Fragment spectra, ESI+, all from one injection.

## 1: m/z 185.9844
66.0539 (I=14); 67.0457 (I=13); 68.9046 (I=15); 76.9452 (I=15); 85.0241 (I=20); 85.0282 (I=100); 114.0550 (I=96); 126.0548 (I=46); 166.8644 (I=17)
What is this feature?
Formula: undetermined. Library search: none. RT 37 s.

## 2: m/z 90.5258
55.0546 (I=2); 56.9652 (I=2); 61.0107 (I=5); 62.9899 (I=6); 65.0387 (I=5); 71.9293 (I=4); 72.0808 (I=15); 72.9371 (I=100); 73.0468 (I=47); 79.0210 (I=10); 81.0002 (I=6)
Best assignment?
Formula: undetermined. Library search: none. RT 39 s.

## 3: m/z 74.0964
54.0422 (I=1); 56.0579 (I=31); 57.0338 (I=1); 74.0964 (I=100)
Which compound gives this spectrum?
Composition C4H12N+; not identified further. RT 39 s.

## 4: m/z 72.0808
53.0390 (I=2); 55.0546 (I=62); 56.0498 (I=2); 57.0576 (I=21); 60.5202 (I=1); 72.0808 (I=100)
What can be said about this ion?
Ion C4H10N+, likely [M+H]+ of C4H9N; structure open. Estimated probability 0.92. RT 40 s.
Peaks: 55.0546 C4H7+; 72.0808 C4H10N+ precursor
Structure candidates, most likely first: Pyrrolidine, C1CCNC1 as [M+H]+: 0.25; 1-amino-2-methylpropan-2-ol, CC(C)(O)CN as [M+H-H2O]+: 0.05; not listed: 0.70

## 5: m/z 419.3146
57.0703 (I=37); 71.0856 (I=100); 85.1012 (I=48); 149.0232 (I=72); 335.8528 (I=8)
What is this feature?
Ion C26H43O4+, likely [M+H]+ of C26H42O4; structure open. Class: Benzene and substituted derivatives. Estimated probability 0.98. RT 40 s.
Peaks: 57.0703 C4H9+; 71.0856 C5H11+; 85.1012 C6H13+; 149.0232 C8H5O3+
Structure candidates for C26H42O4 [M+H]+, most likely first: Diisononyl phthalate, CC(C)CCCCCCOC(=O)c1ccccc1C(=O)OCCCCCCC(C)C: 0.30; Bis(3,5,5-trimethylhexyl) phthalate, CC(CCOC(=O)c1ccccc1C(=O)OCCC(C)CC(C)(C)C)CC(C)(C)C: 0.05; bis(2,4-dimethylheptyl) benzene-1,2-dicarboxylate, CCCC(C)CC(C)COC(=O)c1ccccc1C(=O)OCC(C)CC(C)CCC: 0.03; not listed: 0.62

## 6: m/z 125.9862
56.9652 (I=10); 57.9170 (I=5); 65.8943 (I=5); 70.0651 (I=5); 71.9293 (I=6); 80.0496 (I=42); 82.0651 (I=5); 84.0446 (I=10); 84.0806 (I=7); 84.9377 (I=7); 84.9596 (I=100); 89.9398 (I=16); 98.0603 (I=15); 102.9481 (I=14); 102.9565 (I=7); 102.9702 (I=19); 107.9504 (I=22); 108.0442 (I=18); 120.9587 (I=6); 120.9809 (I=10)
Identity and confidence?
Likely inorganic or metal-containing ion. Estimated probability 0.80. RT 43 s.

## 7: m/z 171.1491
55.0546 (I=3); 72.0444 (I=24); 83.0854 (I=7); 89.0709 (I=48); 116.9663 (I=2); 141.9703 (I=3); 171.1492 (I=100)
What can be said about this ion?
Ion C9H19N2O+, likely [M+H]+ of C9H18N2O; structure open. Estimated probability 0.90. RT 44 s.
Peaks: 55.0546 C4H7+; 72.0444 C3H6NO+; 83.0854 C6H11+; 89.0709 C3H9N2O+; 171.1492 C9H19N2O+ precursor
Structure candidates for C9H18N2O [M+H]+, most likely first: 3-Cyclohexyl-1,1-dimethylurea, CN(C)C(=O)NC1CCCCC1: 0.28; not listed: 0.72

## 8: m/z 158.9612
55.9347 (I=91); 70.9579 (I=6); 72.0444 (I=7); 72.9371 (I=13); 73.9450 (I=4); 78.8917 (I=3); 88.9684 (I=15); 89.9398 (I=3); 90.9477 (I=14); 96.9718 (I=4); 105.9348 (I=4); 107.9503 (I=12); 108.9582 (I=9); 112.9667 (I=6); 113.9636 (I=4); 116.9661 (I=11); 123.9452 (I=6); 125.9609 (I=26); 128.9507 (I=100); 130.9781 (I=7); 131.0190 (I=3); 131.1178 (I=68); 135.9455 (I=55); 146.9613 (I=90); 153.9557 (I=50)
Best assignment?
Likely inorganic or metal-containing ion. Estimated probability 0.80. RT 44 s.

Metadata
Source: Homo sapiens
Sample metadata: treatment: nonsmokers; method: LC-MS/MS positive, data-dependent MS2 setting IE0; material: urine
Dataset: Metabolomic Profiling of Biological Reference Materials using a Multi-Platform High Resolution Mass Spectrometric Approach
